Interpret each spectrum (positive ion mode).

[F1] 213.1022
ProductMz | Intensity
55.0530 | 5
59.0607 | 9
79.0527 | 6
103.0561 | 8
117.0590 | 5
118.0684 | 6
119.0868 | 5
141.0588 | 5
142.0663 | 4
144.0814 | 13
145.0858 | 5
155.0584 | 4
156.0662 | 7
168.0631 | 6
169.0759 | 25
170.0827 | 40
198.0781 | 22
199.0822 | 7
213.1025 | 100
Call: Composition C13H13N2O+; not identified further. This scan alone may not settle the call. Retention time: 20.2 min.

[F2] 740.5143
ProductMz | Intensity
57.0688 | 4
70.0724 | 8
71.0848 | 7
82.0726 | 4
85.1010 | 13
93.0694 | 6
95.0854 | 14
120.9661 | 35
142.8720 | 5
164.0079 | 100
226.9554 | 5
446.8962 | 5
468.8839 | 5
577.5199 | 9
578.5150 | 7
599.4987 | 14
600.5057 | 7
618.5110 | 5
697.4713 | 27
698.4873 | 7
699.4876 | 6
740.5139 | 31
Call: Fragments with one fitting formula: 95.0854 C7H11+, 93.0694 C7H9+, 85.1010 C6H13+. Retention time: 20.3 min.

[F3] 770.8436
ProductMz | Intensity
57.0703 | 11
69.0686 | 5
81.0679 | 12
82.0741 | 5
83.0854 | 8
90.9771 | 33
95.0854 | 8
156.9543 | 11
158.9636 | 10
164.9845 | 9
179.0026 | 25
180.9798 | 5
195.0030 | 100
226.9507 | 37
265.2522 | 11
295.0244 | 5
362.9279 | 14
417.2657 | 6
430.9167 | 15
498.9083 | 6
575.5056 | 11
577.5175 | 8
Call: Fragments with one fitting formula: 95.0854 C7H11+, 83.0854 C6H11+, 57.0703 C4H9+. Retention time: 20.3 min.

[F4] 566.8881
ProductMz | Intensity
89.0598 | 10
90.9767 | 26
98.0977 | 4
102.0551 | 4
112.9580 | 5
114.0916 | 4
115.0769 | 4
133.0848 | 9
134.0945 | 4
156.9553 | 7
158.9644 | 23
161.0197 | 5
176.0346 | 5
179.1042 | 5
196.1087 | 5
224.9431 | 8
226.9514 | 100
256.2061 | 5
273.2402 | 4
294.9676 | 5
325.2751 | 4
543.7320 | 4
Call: Likely inorganic or metal-containing ion. This scan alone may not settle the call. (p = 0.78). Retention time: 20.3 min.

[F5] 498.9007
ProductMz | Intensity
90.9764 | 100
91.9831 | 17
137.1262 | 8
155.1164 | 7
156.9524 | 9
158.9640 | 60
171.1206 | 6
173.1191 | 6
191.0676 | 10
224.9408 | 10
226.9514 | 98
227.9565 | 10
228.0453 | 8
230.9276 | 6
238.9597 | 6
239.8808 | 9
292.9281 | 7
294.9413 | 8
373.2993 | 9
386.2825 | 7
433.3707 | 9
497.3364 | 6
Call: Reads as salt cluster ion (C7H3O10F6Na6+). (p = 0.96). Retention time: 20.3 min.

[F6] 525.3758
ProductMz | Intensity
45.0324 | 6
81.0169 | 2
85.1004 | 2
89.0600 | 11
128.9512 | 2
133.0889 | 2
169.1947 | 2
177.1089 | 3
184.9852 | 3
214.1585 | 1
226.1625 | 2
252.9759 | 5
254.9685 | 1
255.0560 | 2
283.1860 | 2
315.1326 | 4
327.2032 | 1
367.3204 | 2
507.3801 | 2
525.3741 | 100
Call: Fragments with one fitting formula: 169.1947 C12H25+, 89.0600 C4H9O2+. Retention time: 20.4 min.

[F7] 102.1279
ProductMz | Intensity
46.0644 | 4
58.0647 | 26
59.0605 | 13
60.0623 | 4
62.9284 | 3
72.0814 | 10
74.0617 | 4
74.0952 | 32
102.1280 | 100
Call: Composition C6H16N+; not identified further. This scan alone may not settle the call. Retention time: 20.4 min.

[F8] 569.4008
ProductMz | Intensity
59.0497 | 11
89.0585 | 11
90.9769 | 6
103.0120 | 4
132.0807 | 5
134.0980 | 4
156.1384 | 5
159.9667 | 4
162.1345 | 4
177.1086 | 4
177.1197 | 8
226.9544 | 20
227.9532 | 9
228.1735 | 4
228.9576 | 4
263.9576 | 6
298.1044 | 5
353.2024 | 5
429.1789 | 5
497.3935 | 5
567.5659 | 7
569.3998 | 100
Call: Fragments with one fitting formula: 156.1384 C9H18NO+, 132.0807 C9H10N+, 59.0497 C3H7O+. Retention time: 20.4 min.

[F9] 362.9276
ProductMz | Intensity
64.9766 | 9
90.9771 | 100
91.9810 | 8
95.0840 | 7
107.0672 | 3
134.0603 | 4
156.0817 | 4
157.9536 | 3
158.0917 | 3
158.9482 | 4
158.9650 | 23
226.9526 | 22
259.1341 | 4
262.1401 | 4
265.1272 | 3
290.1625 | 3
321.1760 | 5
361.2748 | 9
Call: Reads as salt cluster ion (C2H9O10SNa6+). (p = 0.97). Retention time: 20.5 min.

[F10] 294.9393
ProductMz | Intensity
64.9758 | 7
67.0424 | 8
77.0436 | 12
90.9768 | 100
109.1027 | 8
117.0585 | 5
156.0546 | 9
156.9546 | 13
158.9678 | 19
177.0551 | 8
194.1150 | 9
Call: Reads as salt cluster ion (C4O4F6Na3+). (p = 0.97). Retention time: 20.5 min.

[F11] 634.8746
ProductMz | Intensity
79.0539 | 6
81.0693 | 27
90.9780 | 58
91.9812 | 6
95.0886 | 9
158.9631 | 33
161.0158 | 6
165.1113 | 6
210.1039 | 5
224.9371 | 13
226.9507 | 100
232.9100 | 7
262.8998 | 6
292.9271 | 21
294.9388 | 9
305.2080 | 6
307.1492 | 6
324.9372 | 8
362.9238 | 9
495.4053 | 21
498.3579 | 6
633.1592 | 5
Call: Likely inorganic or metal-containing ion. This scan alone may not settle the call. (p = 0.78). Retention time: 20.6 min.

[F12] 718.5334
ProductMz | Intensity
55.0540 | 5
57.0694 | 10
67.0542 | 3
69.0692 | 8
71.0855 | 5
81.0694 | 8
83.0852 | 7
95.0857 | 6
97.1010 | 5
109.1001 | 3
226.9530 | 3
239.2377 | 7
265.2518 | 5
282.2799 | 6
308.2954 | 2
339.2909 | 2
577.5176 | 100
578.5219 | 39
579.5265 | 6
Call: Fragments with one fitting formula: 97.1010 C7H13+, 95.0857 C7H11+, 83.0852 C6H11+, 81.0694 C6H9+, 71.0855 C5H11+, 57.0694 C4H9+, 55.0540 C4H7+. Retention time: 20.7 min.

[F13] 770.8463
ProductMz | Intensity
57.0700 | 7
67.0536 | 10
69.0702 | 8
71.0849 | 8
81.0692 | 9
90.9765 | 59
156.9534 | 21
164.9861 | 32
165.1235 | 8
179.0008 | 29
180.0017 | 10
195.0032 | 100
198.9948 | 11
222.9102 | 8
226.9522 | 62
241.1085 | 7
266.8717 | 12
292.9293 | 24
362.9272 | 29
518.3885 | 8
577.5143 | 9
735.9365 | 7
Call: Fragments with one fitting formula: 165.1235 C6H17N2O3+, 69.0702 C5H9+, 67.0536 C5H7+, 57.0700 C4H9+. Retention time: 20.7 min.

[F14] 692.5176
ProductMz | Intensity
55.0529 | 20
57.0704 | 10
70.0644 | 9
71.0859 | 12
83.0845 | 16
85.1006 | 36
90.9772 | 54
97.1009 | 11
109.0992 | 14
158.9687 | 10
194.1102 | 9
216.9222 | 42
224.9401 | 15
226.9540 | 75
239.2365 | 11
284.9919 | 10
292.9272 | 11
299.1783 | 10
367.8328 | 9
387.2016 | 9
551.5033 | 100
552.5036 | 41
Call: Fragments with one fitting formula: 97.1009 C7H13+, 71.0859 C5H11+, 57.0704 C4H9+. Retention time: 20.7 min.

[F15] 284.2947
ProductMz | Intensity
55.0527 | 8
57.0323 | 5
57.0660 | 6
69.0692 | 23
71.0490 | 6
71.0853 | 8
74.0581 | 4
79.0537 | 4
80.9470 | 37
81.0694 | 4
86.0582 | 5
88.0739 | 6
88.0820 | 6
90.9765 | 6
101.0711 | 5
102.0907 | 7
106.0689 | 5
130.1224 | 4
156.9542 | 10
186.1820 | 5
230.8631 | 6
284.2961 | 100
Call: Ion C18H38NO+, likely [M+H]+ of C18H37NO; structure open. Retention time: 20.7 min.

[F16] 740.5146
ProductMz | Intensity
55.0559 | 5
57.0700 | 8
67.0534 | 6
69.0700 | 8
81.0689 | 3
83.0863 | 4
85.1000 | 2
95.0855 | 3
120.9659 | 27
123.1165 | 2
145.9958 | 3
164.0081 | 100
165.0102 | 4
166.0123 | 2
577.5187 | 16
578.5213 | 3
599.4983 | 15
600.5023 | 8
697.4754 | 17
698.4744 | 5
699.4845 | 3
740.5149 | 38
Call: Losses from the precursor: C2H8NO4P to 599.4983. Fragments with one fitting formula: 69.0700 C5H9+, 57.0700 C4H9+. Retention time: 20.7 min.

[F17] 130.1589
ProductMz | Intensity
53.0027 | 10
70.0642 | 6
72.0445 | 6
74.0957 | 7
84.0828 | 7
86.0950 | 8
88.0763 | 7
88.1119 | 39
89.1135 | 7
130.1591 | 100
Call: Composition C8H20N+; not identified further. This scan alone may not settle the call. Retention time: 20.7 min.

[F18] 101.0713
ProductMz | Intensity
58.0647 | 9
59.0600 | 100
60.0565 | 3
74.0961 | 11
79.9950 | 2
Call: Ion C4H9N2O+, likely [M+H]+ of C4H8N2O; structure open. Class: Carboxylic acids and derivatives. (p = 0.80). Retention time: 20.8 min.
Candidates for C4H8N2O [M+H]+, with the chance of each: N-(1-aminoethylidene)acetamide, CC(=O)N=C(C)N, p=20%; N-(methyliminomethyl)acetamide, CN=CNC(C)=O, p=5%; other, p=75%
Peak formulas, by exact mass: 59.0600: C2H7N2+ (loss of C2H2O); 58.0647: C3H8N+ (loss of HNCO)

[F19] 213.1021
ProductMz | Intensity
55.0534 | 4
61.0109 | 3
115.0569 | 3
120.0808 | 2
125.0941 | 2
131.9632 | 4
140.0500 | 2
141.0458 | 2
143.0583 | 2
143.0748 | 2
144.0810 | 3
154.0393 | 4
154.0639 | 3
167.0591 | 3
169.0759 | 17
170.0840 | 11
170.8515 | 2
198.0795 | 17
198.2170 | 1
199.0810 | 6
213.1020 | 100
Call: Ion C13H13N2O+, likely [M+H]+ of C13H12N2O; structure open. (p = 0.90). Retention time: 21.0 min.
Candidates for C13H12N2O [M+H]+, with the chance of each: Harmine, COc1ccc2c(c1)[nH]c1c(C)nccc12, p=29%; 6-Methoxyharman, COc1ccc2[nH]c3c(C)nccc3c2c1, p=12%; other, p=59%
Peak formulas, by exact mass: 213.1020: C13H13N2O+ precursor; 198.0795: C12H10N2O+•; 170.0840: C11H10N2+•; 169.0759: C11H9N2+ (loss of C2H4O); 144.0810: C10H10N+ (loss of C3H3NO); 140.0500: C10H6N+ (loss of C3H7NO); 120.0808: C8H10N+ (loss of C5H3NO); 55.0534: C4H7+ (loss of C9H6N2O)

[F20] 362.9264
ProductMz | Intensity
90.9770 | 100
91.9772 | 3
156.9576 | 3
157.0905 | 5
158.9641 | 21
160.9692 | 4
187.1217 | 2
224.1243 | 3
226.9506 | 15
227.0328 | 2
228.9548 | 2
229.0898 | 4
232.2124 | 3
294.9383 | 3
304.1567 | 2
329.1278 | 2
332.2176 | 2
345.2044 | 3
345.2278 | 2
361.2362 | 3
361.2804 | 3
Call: Likely inorganic or metal-containing ion. (p = 0.80). Retention time: 21.0 min.

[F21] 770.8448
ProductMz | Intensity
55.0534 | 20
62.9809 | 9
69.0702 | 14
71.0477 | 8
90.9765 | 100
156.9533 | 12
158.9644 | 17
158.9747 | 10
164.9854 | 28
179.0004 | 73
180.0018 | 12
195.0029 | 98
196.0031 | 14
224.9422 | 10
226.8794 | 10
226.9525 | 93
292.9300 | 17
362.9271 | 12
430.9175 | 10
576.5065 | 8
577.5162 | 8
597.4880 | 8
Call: Reads as salt cluster ion (C8H15O23P2Na10+). This scan alone may not settle the call. (p = 0.72). Retention time: 21.0 min.

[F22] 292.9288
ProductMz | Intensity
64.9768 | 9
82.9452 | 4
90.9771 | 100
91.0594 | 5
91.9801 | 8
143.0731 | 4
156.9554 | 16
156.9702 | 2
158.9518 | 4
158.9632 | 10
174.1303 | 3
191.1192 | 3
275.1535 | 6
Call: Likely inorganic or metal-containing ion. (p = 0.80). Retention time: 21.0 min.

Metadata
Organism or sample type: Pseudomonas aeruginosa
Acquired on: timsTOF Pro
Extract: methanol
Material: bacterial cell pellet
Time: grown to OD600 about 2
Medium: LB medium
Method: reversed-phase C18 LC-MS, ESI positive, timsTOF Pro
Strain: isolate MHH16798
Study: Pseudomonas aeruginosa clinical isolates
